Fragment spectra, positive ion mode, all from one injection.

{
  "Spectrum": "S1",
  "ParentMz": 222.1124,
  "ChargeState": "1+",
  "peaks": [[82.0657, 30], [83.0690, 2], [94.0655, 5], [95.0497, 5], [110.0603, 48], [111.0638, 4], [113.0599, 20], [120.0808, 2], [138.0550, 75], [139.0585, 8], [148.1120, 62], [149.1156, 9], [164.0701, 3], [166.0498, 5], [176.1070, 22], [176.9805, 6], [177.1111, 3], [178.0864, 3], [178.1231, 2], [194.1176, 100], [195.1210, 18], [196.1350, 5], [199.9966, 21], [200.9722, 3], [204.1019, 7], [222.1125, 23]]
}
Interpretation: Likely formula C12H15NO3 ([M+H]+, ion C12H16NO3+). Retention time: 1409 s.
Annotated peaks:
82.0657: C5H8N+
94.0655: C6H8N+
95.0497: C6H7O+
110.0603: C6H8NO+
113.0599: C6H9O2+
138.0550: C7H8NO2+ (loss of C5H8O)
148.1120: C10H14N+ (loss of C2H2O3)
166.0498: C8H8NO3+ (loss of C4H8)
176.1070: C11H14NO+ (loss of CH2O2)
194.1176: C11H16NO2+ (loss of CO)
204.1019: C12H14NO2+ (loss of H2O)
222.1125: C12H16NO3+ precursor

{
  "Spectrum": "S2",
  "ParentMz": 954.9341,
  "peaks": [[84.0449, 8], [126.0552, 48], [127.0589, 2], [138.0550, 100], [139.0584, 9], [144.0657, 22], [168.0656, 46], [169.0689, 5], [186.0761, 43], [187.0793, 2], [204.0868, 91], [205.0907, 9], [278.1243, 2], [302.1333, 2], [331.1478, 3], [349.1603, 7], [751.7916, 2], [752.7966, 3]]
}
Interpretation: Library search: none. Formula: undetermined. Low-mass fragments fit 168.0656 C8H10NO3+, 144.0657 C6H10NO3+, 138.0550 C7H8NO2+, 126.0552 C6H8NO2+, 84.0449 C4H6NO+. Retention time: 1420 s.

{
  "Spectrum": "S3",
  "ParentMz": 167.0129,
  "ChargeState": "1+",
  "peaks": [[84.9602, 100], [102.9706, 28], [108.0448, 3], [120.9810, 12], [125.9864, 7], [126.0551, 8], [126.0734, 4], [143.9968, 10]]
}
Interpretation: Likely calcium adduct ion: CaC5H7N2O2+. Retention time: 1458 s.

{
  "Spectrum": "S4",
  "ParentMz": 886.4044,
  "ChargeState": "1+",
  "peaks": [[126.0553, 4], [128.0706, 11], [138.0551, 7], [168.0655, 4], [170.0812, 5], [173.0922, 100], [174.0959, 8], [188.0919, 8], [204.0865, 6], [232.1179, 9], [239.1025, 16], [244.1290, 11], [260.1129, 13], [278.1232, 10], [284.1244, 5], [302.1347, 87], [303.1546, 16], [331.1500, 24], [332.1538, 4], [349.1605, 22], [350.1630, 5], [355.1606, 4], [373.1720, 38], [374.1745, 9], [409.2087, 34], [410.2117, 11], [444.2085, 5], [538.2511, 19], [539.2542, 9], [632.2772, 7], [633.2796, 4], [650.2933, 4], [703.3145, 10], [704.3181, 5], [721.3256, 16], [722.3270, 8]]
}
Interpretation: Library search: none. Formula: undetermined. Low-mass fragments fit 173.0922 C7H13N2O3+, 138.0551 C7H8NO2+, 128.0706 C6H10NO2+. Retention time: 1422 s.

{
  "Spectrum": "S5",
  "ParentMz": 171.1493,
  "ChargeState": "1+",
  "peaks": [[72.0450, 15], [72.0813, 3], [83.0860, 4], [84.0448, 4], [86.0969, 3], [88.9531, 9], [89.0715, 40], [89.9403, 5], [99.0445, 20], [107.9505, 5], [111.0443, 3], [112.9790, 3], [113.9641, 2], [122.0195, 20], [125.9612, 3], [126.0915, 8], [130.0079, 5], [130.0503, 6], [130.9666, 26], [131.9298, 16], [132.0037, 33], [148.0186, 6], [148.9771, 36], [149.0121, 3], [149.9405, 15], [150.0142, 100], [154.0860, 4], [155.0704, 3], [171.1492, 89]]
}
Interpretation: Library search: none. Formula: undetermined. Low-mass fragments fit 126.0915 C7H12NO+, 89.0715 C3H9N2O+, 72.0450 C3H6NO+. Retention time: 1437 s.

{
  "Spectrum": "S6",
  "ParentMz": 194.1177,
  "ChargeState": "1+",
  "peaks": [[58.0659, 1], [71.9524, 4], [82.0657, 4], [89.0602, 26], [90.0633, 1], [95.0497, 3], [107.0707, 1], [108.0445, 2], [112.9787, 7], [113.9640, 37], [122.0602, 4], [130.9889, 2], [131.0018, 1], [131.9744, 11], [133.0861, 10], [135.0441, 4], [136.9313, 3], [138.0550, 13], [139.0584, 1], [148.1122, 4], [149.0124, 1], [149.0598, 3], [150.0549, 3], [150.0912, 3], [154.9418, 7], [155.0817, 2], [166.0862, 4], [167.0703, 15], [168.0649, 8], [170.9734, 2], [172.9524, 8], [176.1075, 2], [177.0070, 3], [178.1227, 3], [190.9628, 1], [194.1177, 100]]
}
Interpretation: Best ion formula, uncertain: C11H16NO2+. Retention time: 1462 s.

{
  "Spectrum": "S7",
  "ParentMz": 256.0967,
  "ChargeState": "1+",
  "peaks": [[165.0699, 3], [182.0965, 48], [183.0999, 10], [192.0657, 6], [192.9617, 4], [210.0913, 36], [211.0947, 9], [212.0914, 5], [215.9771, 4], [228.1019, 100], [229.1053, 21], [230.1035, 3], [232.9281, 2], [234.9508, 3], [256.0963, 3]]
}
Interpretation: Best ion formula, uncertain: C15H14NO3+. Retention time: 1419 s.
Annotated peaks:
182.0965: C13H12N+ (loss of C2H2O3)
192.0657: C10H10NO3+ (loss of C5H4)
210.0913: C14H12NO+ (loss of CH2O2)
228.1019: C14H14NO2+ (loss of CO)
256.0963: C15H14NO3+ precursor

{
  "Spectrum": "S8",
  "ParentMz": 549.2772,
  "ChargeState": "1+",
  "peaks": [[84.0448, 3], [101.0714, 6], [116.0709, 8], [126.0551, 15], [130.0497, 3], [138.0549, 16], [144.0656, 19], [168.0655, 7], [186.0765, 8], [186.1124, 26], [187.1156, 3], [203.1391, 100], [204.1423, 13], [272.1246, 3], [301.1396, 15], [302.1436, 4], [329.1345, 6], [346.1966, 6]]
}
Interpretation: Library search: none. Formula: undetermined. Low-mass fragments fit 168.0655 C8H10NO3+, 144.0656 C6H10NO3+, 138.0549 C7H8NO2+, 126.0551 C6H8NO2+, 116.0709 C5H10NO2+, 101.0714 C4H9N2O+. Retention time: 1462 s.

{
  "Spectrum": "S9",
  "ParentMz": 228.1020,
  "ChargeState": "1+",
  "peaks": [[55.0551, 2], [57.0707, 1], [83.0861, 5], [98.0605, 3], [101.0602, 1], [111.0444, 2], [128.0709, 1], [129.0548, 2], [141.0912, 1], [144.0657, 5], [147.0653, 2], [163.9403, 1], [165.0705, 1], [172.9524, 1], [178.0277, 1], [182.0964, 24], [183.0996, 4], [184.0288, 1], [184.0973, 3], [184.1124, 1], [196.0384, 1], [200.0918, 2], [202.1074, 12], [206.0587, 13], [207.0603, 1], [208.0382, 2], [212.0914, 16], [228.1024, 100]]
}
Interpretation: Likely formula C14H13NO2 ([M+H]+, ion C14H14NO2+). Retention time: 1460 s.

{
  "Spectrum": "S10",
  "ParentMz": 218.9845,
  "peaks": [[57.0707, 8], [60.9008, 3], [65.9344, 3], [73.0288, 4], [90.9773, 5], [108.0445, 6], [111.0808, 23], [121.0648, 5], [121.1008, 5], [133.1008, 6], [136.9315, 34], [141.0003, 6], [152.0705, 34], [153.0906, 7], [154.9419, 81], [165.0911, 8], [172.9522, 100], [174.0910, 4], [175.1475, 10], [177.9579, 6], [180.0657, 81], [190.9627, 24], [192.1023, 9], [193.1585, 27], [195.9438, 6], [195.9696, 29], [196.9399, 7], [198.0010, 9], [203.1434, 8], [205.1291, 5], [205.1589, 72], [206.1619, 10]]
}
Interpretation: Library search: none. Formula: undetermined. Retention time: 1468 s.

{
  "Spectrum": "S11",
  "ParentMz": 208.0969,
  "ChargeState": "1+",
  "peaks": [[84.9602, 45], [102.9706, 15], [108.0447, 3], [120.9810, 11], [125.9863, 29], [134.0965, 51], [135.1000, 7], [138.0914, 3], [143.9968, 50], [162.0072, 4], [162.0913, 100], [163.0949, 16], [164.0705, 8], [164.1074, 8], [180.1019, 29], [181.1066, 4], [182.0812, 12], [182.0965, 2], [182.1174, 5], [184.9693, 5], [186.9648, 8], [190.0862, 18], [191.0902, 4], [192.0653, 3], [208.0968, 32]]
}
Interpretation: Likely formula C11H13NO3 ([M+H]+, ion C11H14NO3+). Retention time: 1461 s.
Annotated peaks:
134.0965: C9H12N+ (loss of C2H2O3)
162.0913: C10H12NO+ (loss of CH2O2)
164.0705: C9H10NO2+ (loss of C2H4O)
164.1074: C10H14NO+ (loss of CO2)
180.1019: C10H14NO2+ (loss of CO)
182.0812: C9H12NO3+ (loss of C2H2)
190.0862: C11H12NO2+ (loss of H2O)
208.0968: C11H14NO3+ precursor

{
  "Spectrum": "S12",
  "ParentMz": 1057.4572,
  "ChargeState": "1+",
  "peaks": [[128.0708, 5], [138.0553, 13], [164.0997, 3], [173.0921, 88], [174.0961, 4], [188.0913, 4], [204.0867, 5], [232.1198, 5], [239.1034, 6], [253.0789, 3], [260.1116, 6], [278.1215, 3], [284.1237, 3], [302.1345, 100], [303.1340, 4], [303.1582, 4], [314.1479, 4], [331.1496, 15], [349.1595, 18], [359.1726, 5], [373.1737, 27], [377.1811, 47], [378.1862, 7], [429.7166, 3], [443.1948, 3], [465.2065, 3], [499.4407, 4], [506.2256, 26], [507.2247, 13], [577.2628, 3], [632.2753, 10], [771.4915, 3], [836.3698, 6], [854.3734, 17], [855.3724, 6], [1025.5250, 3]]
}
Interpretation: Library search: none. Formula: undetermined. Precursor loses C8H13NO5 to 854.3734. Low-mass fragments fit 173.0921 C7H13N2O3+, 138.0553 C7H8NO2+, 128.0708 C6H10NO2+. Retention time: 1409 s.

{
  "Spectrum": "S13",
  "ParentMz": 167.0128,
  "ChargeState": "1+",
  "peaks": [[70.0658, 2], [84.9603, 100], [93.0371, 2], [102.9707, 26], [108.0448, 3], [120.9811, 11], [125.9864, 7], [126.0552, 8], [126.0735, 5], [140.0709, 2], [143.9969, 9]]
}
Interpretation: Likely calcium adduct ion: CaC5H7N2O2+. Retention time: 1425 s.

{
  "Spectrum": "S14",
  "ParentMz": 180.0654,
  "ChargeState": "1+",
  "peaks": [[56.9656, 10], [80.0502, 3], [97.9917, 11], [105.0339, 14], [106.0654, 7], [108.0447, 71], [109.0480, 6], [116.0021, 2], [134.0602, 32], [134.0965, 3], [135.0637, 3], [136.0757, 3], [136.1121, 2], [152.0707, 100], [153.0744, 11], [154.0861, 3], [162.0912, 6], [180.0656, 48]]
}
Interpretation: Likely formula C9H9NO3 ([M+H]+, ion C9H10NO3+). Retention time: 1418 s.
Annotated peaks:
105.0339: C7H5O+ (loss of C2H5NO2)
106.0654: C7H8N+ (loss of C2H2O3)
108.0447: C6H6NO+ (loss of C3H4O2)
134.0602: C8H8NO+ (loss of CH2O2)
152.0707: C8H10NO2+ (loss of CO)
180.0656: C9H10NO3+ precursor

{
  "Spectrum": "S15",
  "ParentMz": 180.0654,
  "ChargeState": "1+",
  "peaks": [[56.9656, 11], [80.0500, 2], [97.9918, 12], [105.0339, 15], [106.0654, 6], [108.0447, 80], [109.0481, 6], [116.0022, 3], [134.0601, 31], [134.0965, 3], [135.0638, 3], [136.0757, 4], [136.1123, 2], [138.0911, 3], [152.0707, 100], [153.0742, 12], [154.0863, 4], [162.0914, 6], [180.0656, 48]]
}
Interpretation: Likely formula C9H9NO3 ([M+H]+, ion C9H10NO3+). Retention time: 1452 s.
Annotated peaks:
105.0339: C7H5O+ (loss of C2H5NO2)
106.0654: C7H8N+ (loss of C2H2O3)
108.0447: C6H6NO+ (loss of C3H4O2)
134.0601: C8H8NO+ (loss of CH2O2)
152.0707: C8H10NO2+ (loss of CO)
180.0656: C9H10NO3+ precursor

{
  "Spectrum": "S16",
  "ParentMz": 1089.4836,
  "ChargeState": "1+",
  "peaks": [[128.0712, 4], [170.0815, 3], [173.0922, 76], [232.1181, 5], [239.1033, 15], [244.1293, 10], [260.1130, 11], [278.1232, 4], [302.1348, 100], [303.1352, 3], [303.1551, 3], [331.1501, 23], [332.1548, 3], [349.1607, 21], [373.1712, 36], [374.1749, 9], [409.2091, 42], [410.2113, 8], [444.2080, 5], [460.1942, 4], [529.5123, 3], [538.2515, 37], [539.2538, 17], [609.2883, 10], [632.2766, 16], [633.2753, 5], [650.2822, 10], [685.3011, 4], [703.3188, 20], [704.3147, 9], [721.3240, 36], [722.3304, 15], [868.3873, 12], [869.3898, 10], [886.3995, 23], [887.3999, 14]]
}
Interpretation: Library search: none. Formula: undetermined. Precursor loses C8H13NO5 to 886.3995. Low-mass fragments fit 173.0922 C7H13N2O3+. Retention time: 1425 s.

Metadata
Source: Clostridium difficile
MS platform: UHPLC dionex 3000- qExactive Focus
Run details: medium: sporulation medium; time: 6 h exponential growth; genotype: csfV ΔpgdA ΔpgdB triple mutant; material: peptidoglycan muropeptides from vegetative cells; strain: 630Δerm
Project: 2020 LCMS CdifficilePGs deacetylation
